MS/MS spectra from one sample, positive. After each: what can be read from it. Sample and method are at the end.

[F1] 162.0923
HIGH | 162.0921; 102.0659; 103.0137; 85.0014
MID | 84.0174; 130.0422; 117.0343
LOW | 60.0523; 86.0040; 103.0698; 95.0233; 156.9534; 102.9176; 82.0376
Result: Neutral losses: C2H7N to 117.0343. Formula: undetermined. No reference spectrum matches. RT 0.3 min.

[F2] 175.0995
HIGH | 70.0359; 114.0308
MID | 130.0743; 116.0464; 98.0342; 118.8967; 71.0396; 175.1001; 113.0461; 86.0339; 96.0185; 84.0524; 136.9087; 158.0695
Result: Formula: undetermined. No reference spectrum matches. RT 0.3 min.

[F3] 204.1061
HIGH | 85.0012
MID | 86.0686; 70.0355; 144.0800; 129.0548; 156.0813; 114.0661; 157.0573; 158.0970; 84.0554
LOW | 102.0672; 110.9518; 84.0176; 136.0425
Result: Formula: undetermined. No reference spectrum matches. RT 0.4 min.

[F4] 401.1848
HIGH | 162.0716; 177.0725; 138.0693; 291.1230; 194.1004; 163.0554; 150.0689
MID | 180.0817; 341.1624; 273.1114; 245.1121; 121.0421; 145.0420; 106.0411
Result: Neutral losses: C2H4O2 to 341.1624. Formula: undetermined. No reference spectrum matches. RT 2.3 min.

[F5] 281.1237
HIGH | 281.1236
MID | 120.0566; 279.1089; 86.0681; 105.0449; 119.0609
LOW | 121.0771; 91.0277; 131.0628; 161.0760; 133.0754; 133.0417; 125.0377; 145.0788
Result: Tentative composition C12H17N4O4+. A better scan would help confirm this. RT 2.7 min.

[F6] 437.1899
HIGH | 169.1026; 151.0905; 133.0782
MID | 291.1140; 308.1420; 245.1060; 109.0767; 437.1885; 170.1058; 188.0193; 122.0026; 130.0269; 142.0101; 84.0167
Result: Low-mass fragments fit 109.0767 C6H9N2+. Formula: undetermined. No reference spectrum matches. RT 2.8 min.

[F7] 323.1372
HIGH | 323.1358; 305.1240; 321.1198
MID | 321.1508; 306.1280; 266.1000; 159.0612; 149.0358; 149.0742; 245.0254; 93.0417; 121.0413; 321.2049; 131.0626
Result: Formula: undetermined. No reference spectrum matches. RT 2.9 min.

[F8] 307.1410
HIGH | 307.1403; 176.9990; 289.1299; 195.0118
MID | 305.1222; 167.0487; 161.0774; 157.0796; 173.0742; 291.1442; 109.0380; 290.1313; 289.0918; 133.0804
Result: Neutral losses: H2O to 289.1299. Formula: undetermined. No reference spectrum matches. RT 3.0 min.

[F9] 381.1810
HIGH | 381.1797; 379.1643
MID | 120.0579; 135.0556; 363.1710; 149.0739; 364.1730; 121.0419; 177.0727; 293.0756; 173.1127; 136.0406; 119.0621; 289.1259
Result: Neutral losses: H2O to 363.1710. Tentative composition C22H25N2O4+. A better scan would help confirm this. RT 3.0 min.

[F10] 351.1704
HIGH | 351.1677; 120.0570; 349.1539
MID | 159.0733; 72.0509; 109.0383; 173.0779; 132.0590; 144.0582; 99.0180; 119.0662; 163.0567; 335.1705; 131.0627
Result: Formula: undetermined. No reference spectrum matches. RT 3.1 min.

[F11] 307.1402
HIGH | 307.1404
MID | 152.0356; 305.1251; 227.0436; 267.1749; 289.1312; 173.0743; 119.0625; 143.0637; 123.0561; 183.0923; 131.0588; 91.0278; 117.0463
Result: Formula: undetermined. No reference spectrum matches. RT 3.1 min.

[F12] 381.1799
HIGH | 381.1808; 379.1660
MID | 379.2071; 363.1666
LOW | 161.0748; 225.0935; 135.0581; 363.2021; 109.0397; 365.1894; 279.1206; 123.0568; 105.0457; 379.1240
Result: Tentative composition C22H25N2O4+. A better scan would help confirm this. RT 3.1 min.

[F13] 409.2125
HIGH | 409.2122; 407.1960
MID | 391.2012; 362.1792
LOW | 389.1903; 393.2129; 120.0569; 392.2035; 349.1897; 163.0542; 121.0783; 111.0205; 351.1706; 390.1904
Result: Neutral losses: H2O to 391.2012. Peaks explained: 391.2012 C24H27N2O3+, 349.1897 C22H25N2O2+, 163.0542 C13H7+. Tentative composition C24H29N2O4+. RT 3.1 min.

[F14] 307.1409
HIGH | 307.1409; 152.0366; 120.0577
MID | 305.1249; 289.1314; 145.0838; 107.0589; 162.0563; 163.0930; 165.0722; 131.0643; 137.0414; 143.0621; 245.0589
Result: Formula: undetermined. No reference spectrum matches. RT 3.1 min.

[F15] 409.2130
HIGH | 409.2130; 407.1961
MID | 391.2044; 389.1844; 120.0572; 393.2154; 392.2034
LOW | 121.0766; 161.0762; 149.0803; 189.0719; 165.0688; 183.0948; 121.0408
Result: Tentative composition C24H29N2O4+. RT 3.2 min.

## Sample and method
Study organism: Several mushrooms species
MS platform: impact HD
This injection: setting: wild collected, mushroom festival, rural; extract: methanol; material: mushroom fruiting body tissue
Data set: Mount Pisgah Mushrooms 2019 Samples
